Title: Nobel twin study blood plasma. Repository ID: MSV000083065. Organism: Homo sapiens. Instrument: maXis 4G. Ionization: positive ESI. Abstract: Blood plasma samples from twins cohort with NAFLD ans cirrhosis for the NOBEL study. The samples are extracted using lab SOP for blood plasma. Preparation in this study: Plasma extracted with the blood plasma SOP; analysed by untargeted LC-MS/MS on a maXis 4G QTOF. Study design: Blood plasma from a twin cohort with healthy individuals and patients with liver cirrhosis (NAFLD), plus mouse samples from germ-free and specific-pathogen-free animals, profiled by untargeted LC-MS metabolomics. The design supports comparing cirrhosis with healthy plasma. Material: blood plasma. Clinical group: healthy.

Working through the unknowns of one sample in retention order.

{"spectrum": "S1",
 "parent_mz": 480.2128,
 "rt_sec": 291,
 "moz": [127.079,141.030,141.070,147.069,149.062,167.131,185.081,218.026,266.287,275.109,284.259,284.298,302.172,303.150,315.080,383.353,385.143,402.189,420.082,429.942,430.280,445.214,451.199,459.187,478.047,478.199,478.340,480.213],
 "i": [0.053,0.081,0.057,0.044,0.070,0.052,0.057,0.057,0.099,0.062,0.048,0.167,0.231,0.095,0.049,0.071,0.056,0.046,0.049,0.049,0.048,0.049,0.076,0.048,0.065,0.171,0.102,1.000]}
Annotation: Small ions: 141.070 C11H9+. Formula: undetermined. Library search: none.

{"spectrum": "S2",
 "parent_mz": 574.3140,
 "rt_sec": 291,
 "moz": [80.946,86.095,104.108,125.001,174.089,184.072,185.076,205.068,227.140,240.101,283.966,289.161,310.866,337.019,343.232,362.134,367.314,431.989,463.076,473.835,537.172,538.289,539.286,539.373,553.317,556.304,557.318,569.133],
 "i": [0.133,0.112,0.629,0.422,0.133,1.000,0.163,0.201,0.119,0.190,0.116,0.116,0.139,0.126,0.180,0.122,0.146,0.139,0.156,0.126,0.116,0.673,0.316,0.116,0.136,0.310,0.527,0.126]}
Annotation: Ion formula C28H49NO9P+; adduct and structure open. This scan alone may not settle the call.

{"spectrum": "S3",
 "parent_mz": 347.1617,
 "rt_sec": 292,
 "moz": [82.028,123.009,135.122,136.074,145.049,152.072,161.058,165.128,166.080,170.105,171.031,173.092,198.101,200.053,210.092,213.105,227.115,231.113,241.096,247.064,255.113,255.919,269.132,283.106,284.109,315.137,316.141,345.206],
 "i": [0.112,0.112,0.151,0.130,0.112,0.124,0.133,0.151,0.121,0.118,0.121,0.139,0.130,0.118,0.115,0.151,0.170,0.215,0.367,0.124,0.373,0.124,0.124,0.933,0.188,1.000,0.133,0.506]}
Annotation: Best ion formula, uncertain: C18H23N2O5+. This scan alone may not settle the call.

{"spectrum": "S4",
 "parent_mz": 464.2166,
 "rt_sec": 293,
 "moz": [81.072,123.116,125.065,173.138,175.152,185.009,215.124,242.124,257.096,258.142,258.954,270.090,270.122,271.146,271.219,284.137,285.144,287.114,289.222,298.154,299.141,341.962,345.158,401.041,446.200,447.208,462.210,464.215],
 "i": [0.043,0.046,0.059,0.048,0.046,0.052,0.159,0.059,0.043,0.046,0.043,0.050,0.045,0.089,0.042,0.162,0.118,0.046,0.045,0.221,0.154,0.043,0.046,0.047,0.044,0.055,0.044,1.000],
 "assignment": ["","C9H15+","","","","","","","","C9H21N3NaO4+","","C17H13NNaO+","C13H17N3NaO2+","","","C14H19N3NaO2+","","C14H18NNaO4+•","","C15H21N3NaO2+","C20H20NaO+","","C20H22N2NaO2+","","","","",""]}
Annotation: Ion C24H31N3NaO5+, likely [M+Na]+ of C24H31N3O5; structure open. Another ion of the same compound would help confirm this.

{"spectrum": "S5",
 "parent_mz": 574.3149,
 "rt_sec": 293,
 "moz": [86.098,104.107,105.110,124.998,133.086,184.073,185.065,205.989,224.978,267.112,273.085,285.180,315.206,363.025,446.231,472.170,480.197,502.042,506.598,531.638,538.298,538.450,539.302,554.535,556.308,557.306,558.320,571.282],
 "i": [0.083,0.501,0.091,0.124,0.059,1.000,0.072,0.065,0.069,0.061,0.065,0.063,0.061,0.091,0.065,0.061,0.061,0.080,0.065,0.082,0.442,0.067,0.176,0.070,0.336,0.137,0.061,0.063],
 "assignment": ["C5H12N+","C5H14NO+","","","C6H13O3+","C5H15NO4P+","","","","","","","","","C21H37NO7P+","","","","","","","","","","","","",""]}
Annotation: Best ion formula, uncertain: C28H49NO9P+.
Chance of each structure for C28H50NO10P [M+H-H2O]+: 2-(prostaglandin E2)-glycero-3-phosphocholine, CCCCCC(O)C=CC1C(O)CC(=O)C1CC=CCCCC(=O)OC(CO)COP(=O)([O-])OCC[N+](C)(C)C 14%; 2-(prostaglandin H2)-glycero-3-phosphocholine, CCCCCC(O)C=CC1C2CC(OO2)C1CC=CCCCC(=O)OC(CO)COP(=O)([O-])OCC[N+](C)(C)C 14%; something else 72%

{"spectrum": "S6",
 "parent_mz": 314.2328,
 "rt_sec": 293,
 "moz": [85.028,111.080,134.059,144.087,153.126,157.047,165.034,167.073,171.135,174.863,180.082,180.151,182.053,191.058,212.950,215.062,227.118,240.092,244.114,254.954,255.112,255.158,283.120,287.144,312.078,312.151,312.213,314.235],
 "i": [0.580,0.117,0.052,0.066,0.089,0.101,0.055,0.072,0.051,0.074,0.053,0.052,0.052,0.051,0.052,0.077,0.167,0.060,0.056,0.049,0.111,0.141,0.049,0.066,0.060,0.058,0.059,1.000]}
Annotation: Best ion formula, uncertain: C17H32NO4+.

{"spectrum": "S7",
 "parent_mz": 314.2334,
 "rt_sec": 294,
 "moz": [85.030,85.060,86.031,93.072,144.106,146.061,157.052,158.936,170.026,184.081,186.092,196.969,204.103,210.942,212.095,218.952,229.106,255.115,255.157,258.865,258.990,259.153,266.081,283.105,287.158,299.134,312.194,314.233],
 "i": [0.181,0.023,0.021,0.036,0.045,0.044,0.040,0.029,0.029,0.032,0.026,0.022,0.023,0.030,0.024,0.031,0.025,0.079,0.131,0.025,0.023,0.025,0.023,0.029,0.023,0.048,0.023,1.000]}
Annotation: Ion formula C17H32NO4+; adduct and structure open. This scan alone may not settle the call.

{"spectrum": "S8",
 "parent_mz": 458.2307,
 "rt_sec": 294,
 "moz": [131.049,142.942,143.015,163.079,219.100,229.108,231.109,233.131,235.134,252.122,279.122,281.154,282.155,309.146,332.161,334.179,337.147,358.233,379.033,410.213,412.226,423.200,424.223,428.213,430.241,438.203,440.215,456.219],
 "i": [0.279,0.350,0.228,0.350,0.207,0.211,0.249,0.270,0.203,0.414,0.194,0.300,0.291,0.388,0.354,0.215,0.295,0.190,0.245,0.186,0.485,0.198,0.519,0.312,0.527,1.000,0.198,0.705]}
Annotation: Neutral losses: CH2O2 to 412.226. Small ions: 131.049 C9H7O+. Formula: undetermined. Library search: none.

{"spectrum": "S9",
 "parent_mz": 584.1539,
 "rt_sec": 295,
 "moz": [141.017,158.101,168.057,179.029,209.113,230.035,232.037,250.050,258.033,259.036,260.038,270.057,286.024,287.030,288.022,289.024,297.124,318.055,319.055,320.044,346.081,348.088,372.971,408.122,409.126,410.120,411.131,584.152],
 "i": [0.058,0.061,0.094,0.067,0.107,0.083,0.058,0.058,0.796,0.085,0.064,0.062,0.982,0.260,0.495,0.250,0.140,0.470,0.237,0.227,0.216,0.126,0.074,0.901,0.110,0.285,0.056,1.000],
 "assignment": ["","","C9H11ClN+","","","","C9H11ClNO4+","C15H8NO3+","","","","","C12H11ClO6+•","","","","","","","C16H13ClO5+•","C15H19ClO7+•","","","C20H23ClNO6+","","","","C26H31ClNO12+ (precursor)"]}
Annotation: Best ion formula, uncertain: C26H31ClNO12+.
Chance of each structure for C26H30ClNO12 [M+H]+: CCOC(=O)c1c(COCC(=O)OC2OC(CO)C(O)C(O)C2O)nc(C)c(C(=O)OC)c1-c1ccccc1Cl (in silico) 11%; something else 89%

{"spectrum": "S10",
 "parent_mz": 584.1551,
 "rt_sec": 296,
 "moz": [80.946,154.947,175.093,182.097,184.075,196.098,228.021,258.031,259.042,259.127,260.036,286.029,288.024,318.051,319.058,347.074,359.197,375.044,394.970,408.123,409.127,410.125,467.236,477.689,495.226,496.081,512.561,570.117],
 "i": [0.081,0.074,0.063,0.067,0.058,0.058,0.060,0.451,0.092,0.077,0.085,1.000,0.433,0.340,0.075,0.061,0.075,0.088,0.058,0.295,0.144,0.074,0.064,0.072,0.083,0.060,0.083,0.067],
 "assignment": ["","","","C13H12N+","C6H15ClNO3+","C10H14NO3+","C13H7ClNO+","C14H9ClNO2+","","","","","","C13H15ClO7+•","","C11H20ClO10+","","","","","","","","","","C25H19ClNO8+ (loss of CH12O4)","",""]}
Annotation: Ion C26H31ClNO12+, likely [M+H]+ of C26H30ClNO12; structure open. This scan alone may not settle the call.

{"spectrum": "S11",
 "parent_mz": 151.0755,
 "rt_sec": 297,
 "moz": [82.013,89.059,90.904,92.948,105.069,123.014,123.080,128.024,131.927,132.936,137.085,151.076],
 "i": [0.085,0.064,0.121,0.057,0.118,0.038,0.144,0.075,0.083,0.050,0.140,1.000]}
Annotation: Ion formula C9H11O2+; adduct and structure open.

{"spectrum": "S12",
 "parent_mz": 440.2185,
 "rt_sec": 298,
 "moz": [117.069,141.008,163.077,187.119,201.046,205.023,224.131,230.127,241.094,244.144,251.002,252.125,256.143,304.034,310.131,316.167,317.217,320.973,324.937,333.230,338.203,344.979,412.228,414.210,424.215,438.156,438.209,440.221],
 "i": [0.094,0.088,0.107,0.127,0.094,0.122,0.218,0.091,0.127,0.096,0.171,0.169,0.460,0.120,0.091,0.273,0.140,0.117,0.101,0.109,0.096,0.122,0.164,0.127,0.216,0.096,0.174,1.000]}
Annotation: Best ion formula, uncertain: C24H30N3O5+.

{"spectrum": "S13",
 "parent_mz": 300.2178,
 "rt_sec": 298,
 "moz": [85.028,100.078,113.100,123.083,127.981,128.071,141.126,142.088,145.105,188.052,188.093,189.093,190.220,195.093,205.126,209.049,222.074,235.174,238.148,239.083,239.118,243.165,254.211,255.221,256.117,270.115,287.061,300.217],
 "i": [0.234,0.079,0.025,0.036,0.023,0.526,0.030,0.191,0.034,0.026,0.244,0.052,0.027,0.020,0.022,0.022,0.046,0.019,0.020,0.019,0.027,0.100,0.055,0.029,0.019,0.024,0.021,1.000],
 "assignment": ["C4H5O2+","","","","","C6H10NO2+","","","","","C8H14NO4+","","","","","","","","","","","","","","","","","C16H30NO4+ (precursor)"]}
Annotation: Best ion formula, uncertain: C16H30NO4+.

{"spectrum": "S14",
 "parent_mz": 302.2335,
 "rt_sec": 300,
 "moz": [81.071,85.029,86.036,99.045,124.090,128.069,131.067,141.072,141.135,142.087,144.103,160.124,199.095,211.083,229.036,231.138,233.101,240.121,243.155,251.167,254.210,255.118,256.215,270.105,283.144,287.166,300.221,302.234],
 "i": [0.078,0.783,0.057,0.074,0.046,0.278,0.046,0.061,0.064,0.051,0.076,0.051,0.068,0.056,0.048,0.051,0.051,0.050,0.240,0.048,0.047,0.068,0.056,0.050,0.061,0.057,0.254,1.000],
 "assignment": ["C6H9+","C4H5O2+","","C5H7O2+","","","","","","C7H12NO2+","C7H14NO2+","","","","","","","","","","","","","","","","","C16H32NO4+ (precursor)"]}
Annotation: Best ion formula, uncertain: C16H32NO4+.

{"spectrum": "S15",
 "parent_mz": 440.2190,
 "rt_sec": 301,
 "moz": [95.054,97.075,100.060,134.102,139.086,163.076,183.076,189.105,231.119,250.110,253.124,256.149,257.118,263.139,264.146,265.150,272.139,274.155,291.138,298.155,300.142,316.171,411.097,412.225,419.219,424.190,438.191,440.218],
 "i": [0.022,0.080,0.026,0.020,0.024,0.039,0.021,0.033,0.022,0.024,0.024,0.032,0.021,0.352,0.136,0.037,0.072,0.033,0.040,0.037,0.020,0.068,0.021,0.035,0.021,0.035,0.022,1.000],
 "assignment": ["","C5H9N2+","","","C7H11N2O+","C10H11O2+","C8H11N2O3+","","","","","","C16H17O3+","C14H19N2O3+","","","","C15H20N3O2+","C20H19O2+","C17H20N3O2+","","C22H22NO+","","C23H30N3O4+ (loss of CO)","","","","C24H30N3O5+ (precursor)"]}
Annotation: Best ion formula, uncertain: C24H30N3O5+. This scan alone may not settle the call.

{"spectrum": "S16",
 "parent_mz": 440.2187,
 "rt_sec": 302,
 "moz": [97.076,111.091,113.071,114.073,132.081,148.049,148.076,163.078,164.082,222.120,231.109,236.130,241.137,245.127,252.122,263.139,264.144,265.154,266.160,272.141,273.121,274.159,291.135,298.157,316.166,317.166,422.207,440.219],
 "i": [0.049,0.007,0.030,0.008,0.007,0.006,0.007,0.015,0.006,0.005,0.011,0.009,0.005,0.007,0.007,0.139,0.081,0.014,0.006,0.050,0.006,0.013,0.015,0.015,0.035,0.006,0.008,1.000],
 "assignment": ["C5H9N2+","C6H11N2+","C5H9N2O+","","C9H10N+","","C9H10NO+","","","","","","","","","C14H19N2O3+","","","","C17H20O3+•","","C20H20N+","C15H19N2O4+","C19H22O3+•","C17H22N3O3+","C21H21N2O+","C24H28N3O4+ (loss of H2O)","C24H30N3O5+ (precursor)"]}
Annotation: Best ion formula, uncertain: C24H30N3O5+. This scan alone may not settle the call.

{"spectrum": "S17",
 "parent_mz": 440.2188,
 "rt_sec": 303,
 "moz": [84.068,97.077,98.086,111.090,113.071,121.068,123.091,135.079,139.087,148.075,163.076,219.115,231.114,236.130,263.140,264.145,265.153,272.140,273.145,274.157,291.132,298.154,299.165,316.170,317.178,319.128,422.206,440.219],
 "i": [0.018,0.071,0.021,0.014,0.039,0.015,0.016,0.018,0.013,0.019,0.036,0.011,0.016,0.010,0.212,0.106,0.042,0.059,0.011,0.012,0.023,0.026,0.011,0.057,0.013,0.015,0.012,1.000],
 "assignment": ["","C5H9N2+","","","C5H9N2O+","","C7H11N2+","","C7H11N2O+","C9H10NO+","C10H11O2+","","","","C14H19N2O3+","","","C15H18N3O2+","","","","C14H22N2O5+•","C19H23O3+","C22H22NO+","","C16H19N2O5+","","C24H30N3O5+ (precursor)"]}
Annotation: Best ion formula, uncertain: C24H30N3O5+. This scan alone may not settle the call.

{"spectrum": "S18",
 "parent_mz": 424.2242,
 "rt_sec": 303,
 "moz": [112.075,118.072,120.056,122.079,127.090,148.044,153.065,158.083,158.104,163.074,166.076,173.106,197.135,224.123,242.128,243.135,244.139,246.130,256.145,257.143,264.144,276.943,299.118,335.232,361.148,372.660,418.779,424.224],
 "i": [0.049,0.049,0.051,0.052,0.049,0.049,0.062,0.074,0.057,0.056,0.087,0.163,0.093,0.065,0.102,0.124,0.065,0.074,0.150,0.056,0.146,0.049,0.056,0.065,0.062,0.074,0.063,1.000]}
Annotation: Small ions: 120.056 C6H6N3+. Formula: undetermined. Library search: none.

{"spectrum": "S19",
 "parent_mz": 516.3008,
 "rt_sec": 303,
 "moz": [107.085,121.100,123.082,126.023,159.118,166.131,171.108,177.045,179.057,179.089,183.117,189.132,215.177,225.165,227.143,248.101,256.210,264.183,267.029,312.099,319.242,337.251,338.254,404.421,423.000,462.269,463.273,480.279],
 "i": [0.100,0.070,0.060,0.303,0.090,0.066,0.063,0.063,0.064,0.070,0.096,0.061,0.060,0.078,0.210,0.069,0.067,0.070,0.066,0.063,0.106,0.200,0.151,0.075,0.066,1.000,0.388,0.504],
 "assignment": ["C8H11+","","","C2H8NO3S+","C12H15+","","","","","C11H15S+","C14H15+","C10H21OS+","","C17H21+","C16H19O+","","C15H30NS+","","","","C24H31+","","C16H36NO6+","","","C26H40NO4S+ (loss of 3 H2O)","","C26H42NO5S+ (loss of 2 H2O)"]}
Annotation: Tentatively Taurocholic acid, CC(CCC(=O)NCCS(=O)(=O)O)C1CCC2C3C(O)CC4CC(O)CCC4(C)C3CC(O)C12C or a related isomer (C26H45NO7S, [M+H]+). Likely class: Steroids and steroid derivatives.
Chance of each structure for C26H45NO7S [M+H]+: CC(CCC(=O)NCCS(=O)(=O)O)C1CCC2C3(O)CCC4CC(O)CCC4(C)C3CC(O)C12C 7%; Taurocholic acid, CC(CCC(=O)NCCS(=O)(=O)O)C1CCC2C3C(O)CC4CC(O)CCC4(C)C3CC(O)C12C 7%; taurohyocholic acid, CC(CCC(=O)NCCS(=O)(=O)O)C1CCC2C3C(O)C(O)C4CC(O)CCC4(C)C3CCC12C 4%; something else 82%
